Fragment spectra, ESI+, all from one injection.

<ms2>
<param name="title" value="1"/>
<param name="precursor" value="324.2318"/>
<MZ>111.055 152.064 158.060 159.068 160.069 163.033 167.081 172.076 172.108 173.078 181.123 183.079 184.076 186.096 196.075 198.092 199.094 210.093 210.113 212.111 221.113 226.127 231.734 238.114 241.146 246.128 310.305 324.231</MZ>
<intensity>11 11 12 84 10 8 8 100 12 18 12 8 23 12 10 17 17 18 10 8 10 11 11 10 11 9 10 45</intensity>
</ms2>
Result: Tentative composition C22H30NO+. Likely class: Quinolines and derivatives. Elutes at 6.9 min.
Assigned peaks: 158.060 C10H8NO+; 172.076 C11H10NO+; 183.079 C13H11O+; 196.075 C13H10NO+; 198.092 C13H12NO+; 324.231 C22H30NO+ precursor

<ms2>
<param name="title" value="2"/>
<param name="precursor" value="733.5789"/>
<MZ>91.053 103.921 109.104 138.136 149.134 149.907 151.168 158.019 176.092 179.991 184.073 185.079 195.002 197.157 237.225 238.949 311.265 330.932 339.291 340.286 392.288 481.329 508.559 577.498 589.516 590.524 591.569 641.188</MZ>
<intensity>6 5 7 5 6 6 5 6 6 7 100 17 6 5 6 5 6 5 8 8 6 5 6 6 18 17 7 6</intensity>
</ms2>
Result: A weak lead: PC O-32:2, C40H78NO7P, [M+NH4]+. A better scan would help confirm this. Elutes at 8.3 min.
Assigned peaks: 91.053 C7H7+; 176.092 C7H14NO4+; 185.079 C9H13O4+; 392.288 C20H43NO4P+; 481.329 C24H50O7P+; 590.524 C34H73NO4P+

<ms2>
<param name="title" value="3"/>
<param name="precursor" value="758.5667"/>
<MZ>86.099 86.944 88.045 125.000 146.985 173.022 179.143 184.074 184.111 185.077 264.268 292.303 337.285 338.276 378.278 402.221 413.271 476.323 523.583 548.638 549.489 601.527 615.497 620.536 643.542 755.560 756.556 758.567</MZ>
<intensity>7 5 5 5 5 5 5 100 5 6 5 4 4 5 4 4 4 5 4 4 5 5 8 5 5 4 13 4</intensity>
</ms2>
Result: Ion C42H81NO8P+, likely [M+H]+ of C42H80NO8P; structure open. Likely class: Glycerophospholipids. Elutes at 9.8 min.
Assigned peaks: 125.000 C2H6O4P+; 146.985 C4H4O4P+; 179.143 C12H19O+; 264.268 C18H34N+; 337.285 C18H42O3P+; 523.583 C36H75O+; 549.489 C35H65O4+; 601.527 C36H74O4P+; 615.497 C39H67O5+; 620.536 C35H75NO5P+; 643.542 C38H76O5P+; 758.567 C42H81NO8P+ precursor

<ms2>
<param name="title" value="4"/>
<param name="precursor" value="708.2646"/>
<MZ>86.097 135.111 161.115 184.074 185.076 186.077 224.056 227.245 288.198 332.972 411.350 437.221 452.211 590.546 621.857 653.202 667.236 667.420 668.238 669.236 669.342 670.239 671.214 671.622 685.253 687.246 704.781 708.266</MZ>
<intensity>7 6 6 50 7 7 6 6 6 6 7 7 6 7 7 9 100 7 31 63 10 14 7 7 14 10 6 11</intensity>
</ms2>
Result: Small ions: 135.111 C5H15N2O2+, 86.097 C5H12N+. Elutes at 11.1 min.

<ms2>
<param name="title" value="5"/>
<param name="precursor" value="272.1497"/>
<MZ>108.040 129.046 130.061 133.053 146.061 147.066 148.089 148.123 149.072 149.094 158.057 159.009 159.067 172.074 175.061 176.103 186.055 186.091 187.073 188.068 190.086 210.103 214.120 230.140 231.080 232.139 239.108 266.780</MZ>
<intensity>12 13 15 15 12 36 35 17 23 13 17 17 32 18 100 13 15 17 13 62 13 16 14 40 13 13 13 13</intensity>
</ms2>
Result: Formula candidates: C13H22NO5+ 0.53. If C13H22NO5+: peaks explained: 230.140 C11H20NO4+, 190.086 C11H12NO2+, 186.091 C12H12NO+, 172.074 C11H10NO+, 146.061 C9H8NO+. Neutral losses: C2H2O to 230.140. Elutes at 11.7 min.

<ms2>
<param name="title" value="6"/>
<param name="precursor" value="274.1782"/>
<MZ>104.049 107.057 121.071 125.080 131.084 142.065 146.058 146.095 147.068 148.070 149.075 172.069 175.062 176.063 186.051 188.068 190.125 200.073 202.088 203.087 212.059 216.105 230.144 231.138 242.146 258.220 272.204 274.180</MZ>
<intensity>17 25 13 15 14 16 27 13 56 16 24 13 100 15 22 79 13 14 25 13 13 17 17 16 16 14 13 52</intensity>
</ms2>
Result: Tentative composition C17H24NO2+. Some main peaks are unassigned, so the spectrum may be mixed. Elutes at 11.9 min.

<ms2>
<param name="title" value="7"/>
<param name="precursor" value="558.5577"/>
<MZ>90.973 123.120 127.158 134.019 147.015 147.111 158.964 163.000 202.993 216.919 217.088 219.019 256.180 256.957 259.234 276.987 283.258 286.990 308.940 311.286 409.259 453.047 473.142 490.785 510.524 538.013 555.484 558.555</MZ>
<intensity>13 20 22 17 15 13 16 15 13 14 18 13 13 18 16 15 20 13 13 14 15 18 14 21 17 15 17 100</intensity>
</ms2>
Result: Tentative composition C36H73NNaO+. This ion alone may not settle the call. Some main peaks are unassigned, so the spectrum may be mixed. Elutes at 12.8 min.

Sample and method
Species named by the depositors: Homo sapiens
Instrument: maXis
Preparation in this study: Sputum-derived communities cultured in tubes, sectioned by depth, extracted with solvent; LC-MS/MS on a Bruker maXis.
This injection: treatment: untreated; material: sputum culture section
Study: 3D WinCF Tubes
